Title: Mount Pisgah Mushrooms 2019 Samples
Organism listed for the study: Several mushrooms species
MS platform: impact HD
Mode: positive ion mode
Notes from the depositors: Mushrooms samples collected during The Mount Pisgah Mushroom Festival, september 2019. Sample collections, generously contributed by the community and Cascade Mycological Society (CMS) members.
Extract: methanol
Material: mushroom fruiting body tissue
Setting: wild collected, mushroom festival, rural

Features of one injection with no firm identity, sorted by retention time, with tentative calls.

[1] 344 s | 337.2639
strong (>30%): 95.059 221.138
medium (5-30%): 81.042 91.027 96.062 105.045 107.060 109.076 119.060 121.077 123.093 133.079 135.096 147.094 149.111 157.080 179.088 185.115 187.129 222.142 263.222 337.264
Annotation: Fragments with one fitting formula: 119.060 C7H7N2+, 109.076 C6H9N2+, 107.060 C6H7N2+, 105.045 C6H5N2+.

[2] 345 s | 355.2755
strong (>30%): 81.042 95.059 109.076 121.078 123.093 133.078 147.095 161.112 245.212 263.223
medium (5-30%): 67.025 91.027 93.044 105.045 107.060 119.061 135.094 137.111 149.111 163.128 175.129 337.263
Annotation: Neutral losses: H2O to 337.263. Fragments with one fitting formula: 109.076 C6H9N2+, 107.060 C6H7N2+, 105.045 C6H5N2+.

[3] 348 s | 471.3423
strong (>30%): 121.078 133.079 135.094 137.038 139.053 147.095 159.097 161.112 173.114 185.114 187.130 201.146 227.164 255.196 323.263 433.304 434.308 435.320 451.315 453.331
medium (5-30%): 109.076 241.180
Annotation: Neutral losses: H2O to 453.331, 2 H2O to 435.320. Fragments with one fitting formula: 109.076 C6H9N2+.
